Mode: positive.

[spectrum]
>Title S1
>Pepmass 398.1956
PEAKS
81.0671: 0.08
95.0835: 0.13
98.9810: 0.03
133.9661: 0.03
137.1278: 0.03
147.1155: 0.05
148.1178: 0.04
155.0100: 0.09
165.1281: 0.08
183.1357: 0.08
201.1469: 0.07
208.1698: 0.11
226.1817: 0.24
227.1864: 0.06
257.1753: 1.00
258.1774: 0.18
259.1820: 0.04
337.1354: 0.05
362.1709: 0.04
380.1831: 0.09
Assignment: Precursor loses C2H8NO4P to 257.1753. By mass alone: 165.1281 C11H17O+. Retention time: 229 s.

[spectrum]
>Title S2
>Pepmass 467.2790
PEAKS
81.0659: 0.03
95.0837: 0.05
98.9813: 0.08
109.0999: 0.07
123.1136: 0.03
155.0090: 0.46
211.0382: 0.02
239.2386: 0.03
296.2969: 0.11
297.2992: 0.02
313.2748: 0.29 C19H37O3+
314.2782: 0.06
327.2901: 1.00 C20H39O3+
328.2957: 0.14
Assignment: Ion formula probably C22H44O8P+. This scan alone may not settle the call. (p = 0.85). Retention time: 404 s.

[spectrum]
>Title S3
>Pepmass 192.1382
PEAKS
91.0514: 0.44
92.0561: 0.05
107.0473: 0.05
109.0615: 0.17
119.0488: 1.00 C8H7O+
120.0520: 0.08
135.0427: 0.08
192.1394: 0.15 precursor
Assignment: Composition C12H18NO+; not identified further. This scan alone may not settle the call. (p = 0.97). Retention time: 284 s.

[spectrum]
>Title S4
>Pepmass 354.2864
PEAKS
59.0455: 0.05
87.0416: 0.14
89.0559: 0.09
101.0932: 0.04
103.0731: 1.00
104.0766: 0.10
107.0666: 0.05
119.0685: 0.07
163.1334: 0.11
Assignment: Ion formula probably C17H40NO6+. This scan alone may not settle the call. Much of the strong signal is not assigned to this ion. Retention time: 359 s.

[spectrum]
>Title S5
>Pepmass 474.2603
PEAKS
120.9641: 0.05
154.9406: 0.03
190.9633: 0.04
195.0035: 0.12 C3H9NaO6P+
210.9672: 0.04
228.9800: 0.05
308.9436: 0.04
311.1938: 0.04
311.2587: 0.41 C19H35O3+
312.2617: 0.08
329.1990: 0.05
351.2523: 0.06
364.9764: 0.04
391.1544: 0.03
413.2081: 0.10 C19H35NaO6P+
429.1739: 0.05
431.2180: 1.00 C19H37NaO7P+
432.2207: 0.24
447.1843: 0.40
448.1869: 0.12
465.1937: 0.04
474.2625: 0.09 precursor
Assignment: A weak lead: LPE 16:1, C21H42NO7P, [M+Na]+. (p = 0.53). Retention time: 366 s.

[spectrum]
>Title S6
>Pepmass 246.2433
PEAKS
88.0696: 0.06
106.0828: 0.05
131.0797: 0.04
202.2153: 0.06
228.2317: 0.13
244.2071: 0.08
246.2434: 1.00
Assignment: Ion formula probably C14H32NO2+. This scan alone may not settle the call. Retention time: 275 s.

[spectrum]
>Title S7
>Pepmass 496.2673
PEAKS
88.0359: 0.05
98.9799: 0.03
109.0992: 0.03
121.0978: 0.02
135.1146: 0.03
149.1306: 0.02
155.0105: 0.11 C3H8O5P+
173.0203: 0.09 C3H10O6P+
188.1055: 0.03
219.2108: 0.04 C16H27+
237.2227: 0.09
238.2275: 0.02
311.2588: 1.00 C19H35O3+
312.2607: 0.21
313.2586: 0.05
324.2542: 0.13 C19H34NO3+
325.2617: 0.03
Assignment: A weak lead: LPS 16:1, C22H42NO9P, [M+H]+. (p = 0.65). Retention time: 360 s.

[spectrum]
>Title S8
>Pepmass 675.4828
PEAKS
349.1776: 0.04
349.2358: 1.00
350.2418: 0.19
351.2434: 0.05
353.2703: 0.22 C21H37O4+
364.7351: 0.03
673.4526: 0.13
Assignment: Ion formula probably C38H68NaO8+. (p = 0.64). Retention time: 480 s.

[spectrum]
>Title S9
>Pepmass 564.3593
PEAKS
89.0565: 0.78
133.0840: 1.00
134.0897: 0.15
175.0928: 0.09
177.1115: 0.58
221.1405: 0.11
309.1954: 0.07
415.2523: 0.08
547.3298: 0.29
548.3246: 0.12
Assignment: Composition C24H54NO13+; not identified further. This scan alone may not settle the call. Much of the strong signal is not assigned to this ion. Retention time: 198 s.

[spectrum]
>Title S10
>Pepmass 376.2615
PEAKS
125.0688: 0.03
126.0530: 0.03
208.1447: 0.06 C11H18N3O+
209.1302: 0.23
210.1292: 0.03
218.1277: 0.03 C12H16N3O+
219.1109: 0.04
275.1806: 0.08
292.2027: 0.26 C16H26N3O2+ (*Nc1cc(NC(=O)C(C)(C)C)cc(NC(=O)C(C)(C)C)c1)
293.1888: 0.22
294.1871: 0.03
302.1873: 0.26
303.1949: 0.08 C19H27O3+
358.2522: 0.04
376.2610: 1.00 precursor
Assignment: Likely CC(C)(C)C(=O)Nc1cc(NC(=O)C(C)(C)C)cc(NC(=O)C(C)(C)C)c1 (C21H33N3O3, [M+H]+). (p = 0.70). Retention time: 335 s.
Chance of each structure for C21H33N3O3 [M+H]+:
CC(C)(C)C(=O)Nc1cc(NC(=O)C(C)(C)C)cc(NC(=O)C(C)(C)C)c1 (0.70)
none of these (0.30)

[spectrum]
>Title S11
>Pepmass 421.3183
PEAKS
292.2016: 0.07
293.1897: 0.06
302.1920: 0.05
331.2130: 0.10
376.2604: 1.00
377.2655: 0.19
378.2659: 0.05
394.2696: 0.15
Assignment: Precursor loses C2H7N to 376.2604. Tentative formulas, best first: C23H41N4O3+ 0.19. Retention time: 336 s.

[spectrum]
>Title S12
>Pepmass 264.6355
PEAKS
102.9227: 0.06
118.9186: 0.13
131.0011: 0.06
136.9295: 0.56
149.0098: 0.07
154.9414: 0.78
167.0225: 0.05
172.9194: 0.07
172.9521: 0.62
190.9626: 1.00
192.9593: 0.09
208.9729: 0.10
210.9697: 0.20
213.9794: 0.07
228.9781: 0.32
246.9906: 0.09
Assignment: Likely inorganic or metal-containing ion. (p = 0.80). Retention time: 390 s.

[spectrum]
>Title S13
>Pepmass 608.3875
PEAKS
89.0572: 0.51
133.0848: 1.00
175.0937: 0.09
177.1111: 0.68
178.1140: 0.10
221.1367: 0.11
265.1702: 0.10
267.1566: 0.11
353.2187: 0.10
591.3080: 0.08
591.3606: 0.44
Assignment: Composition C26H58NO14+; not identified further. This scan alone may not settle the call. Retention time: 203 s.

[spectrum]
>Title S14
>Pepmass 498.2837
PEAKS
85.0971: 0.02
88.0358: 0.05
95.0829: 0.03
98.9820: 0.08
155.0092: 0.13
173.0213: 0.09 C3H10O6P+
239.2383: 0.06 C16H31O+
257.2505: 0.02
280.2650: 0.03
313.2751: 1.00 C19H37O3+
314.2786: 0.25
315.2831: 0.03
326.2693: 0.14 C19H36NO3+
327.2744: 0.03
393.2448: 0.03
Assignment: A weak lead: LPS 16:0, C22H44NO9P, [M+H]+. This scan alone may not settle the call. (p = 0.65). Retention time: 383 s.

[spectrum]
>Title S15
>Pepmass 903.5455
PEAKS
216.0639: 0.04 C5H15NO6P+
280.2644: 0.05 C18H34NO+
311.2594: 0.74
312.2630: 0.16
391.2261: 0.08
434.2679: 0.21
435.2716: 0.05
452.2788: 1.00
453.2820: 0.24
454.2841: 0.04
Assignment: Ion formula probably C42H85N2O14P2+. (p = 0.82). Retention time: 363 s.

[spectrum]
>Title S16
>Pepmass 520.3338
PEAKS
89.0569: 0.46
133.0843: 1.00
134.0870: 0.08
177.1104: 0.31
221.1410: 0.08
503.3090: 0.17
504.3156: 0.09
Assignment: Composition C22H50NO12+; not identified further. This scan alone may not settle the call. Much of the strong signal is not assigned to this ion. Retention time: 193 s.

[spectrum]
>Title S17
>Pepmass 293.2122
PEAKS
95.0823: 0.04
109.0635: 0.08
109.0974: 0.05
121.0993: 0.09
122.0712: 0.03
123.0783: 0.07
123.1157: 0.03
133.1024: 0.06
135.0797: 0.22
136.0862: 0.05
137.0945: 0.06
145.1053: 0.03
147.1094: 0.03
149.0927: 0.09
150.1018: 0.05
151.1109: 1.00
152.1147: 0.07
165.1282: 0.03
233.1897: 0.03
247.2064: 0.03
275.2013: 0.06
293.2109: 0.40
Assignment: Tentative formulas, best first: C18H29O3+ 0.91. Under C18H29O3+: assigned ions: 275.2013 C18H27O2+, 151.1109 C10H15O+, 135.0797 C9H11O+. Retention time: 362 s.

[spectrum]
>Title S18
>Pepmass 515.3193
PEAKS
313.2738: 0.24 C19H37O3+
327.2922: 0.04
340.2954: 0.06
353.2674: 0.05
515.3195: 1.00 precursor
Assignment: A weak lead: MGMG 16:0, C25H48O9, [M+Na]+. (p = 0.53). Retention time: 410 s.

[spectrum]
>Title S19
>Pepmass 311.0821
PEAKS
92.0470: 0.17
108.0421: 0.34
110.0577: 0.04
125.0563: 0.02
127.0482: 0.02
141.0527: 0.04
154.0607: 0.10 C6H8N3O2+ (*Nc1cc(OC)nc(OC)n1)
155.0677: 0.08
156.0108: 0.37 C6H6NO2S+ (*S(=O)(=O)c1ccc(N)cc1)
156.0758: 1.00 C6H10N3O2+ (*Nc1cc(OC)nc(OC)n1)
157.0137: 0.02
157.0787: 0.07
173.0590: 0.08
218.0233: 0.08 C6H8N3O4S+ (*S(=O)(=O)Nc1cc(OC)nc(OC)n1)
230.0811: 0.05
245.1037: 0.10 C12H13N4O2+
311.0822: 0.21 precursor
Assignment: Likely Sulfadimethoxine, COc1cc(NS(=O)(=O)c2ccc(N)cc2)nc(OC)n1 (C12H14N4O4S, [M+H]+). Class: Benzene and substituted derivatives. (p = 0.79). Retention time: 232 s.
Chance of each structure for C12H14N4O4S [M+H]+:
Sulfadimethoxine, COc1cc(NS(=O)(=O)c2ccc(N)cc2)nc(OC)n1 (0.79)
sulphamoprine, COc1cc(OC)nc(NS(=O)(=O)c2ccc(N)cc2)n1 (0.09)
Sulfadoxine, COc1ncnc(NS(=O)(=O)c2ccc(N)cc2)c1OC (0.05)
none of these (0.07)

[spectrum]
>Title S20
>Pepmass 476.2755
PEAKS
120.9639: 0.06
172.9523: 0.05
190.9638: 0.04
195.0021: 0.13 C3H9NaO6P+
210.9681: 0.04
228.9794: 0.06
246.9900: 0.04
270.9294: 0.04
308.9453: 0.16
313.2752: 0.49 C19H37O3+
314.2785: 0.14
326.9568: 0.06
353.2673: 0.05 C19H38NaO4+
364.9725: 0.06
415.2239: 0.13 C19H37NaO6P+
433.2335: 1.00 C19H39NaO7P+
434.2367: 0.26
449.1991: 0.28
450.1989: 0.04
467.2096: 0.15
468.2105: 0.05
476.2754: 0.07 precursor
Assignment: A weak lead: LPE 16:0, C21H44NO7P, [M+Na]+. (p = 0.59). Retention time: 389 s.

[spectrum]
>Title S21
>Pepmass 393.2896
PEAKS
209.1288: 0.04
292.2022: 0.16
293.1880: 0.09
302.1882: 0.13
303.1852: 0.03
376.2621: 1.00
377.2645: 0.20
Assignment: Composition C21H37N4O3+; not identified further. Retention time: 336 s.

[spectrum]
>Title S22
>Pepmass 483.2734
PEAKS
95.0826: 0.04
97.0989: 0.03
98.9818: 0.08
109.0987: 0.03
121.0997: 0.02
135.1162: 0.04 C10H15+
137.1298: 0.02
149.1321: 0.02
155.0096: 0.13 C3H8O5P+
173.0210: 0.06 C3H10O6P+
237.2216: 0.05 C16H29O+
311.2594: 1.00 C19H35O3+
312.2628: 0.24
313.2670: 0.03
Assignment: A weak lead: LPG 16:1, C22H43O9P, [M+H]+. (p = 0.52). Retention time: 373 s.

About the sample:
Source: Leptospira
Instrument: maXis
Sample: method: C18 LC-MS/MS positive mode, maXis; medium: medium with vitamin B12; strain: V10
Title: Leptospira-media-test
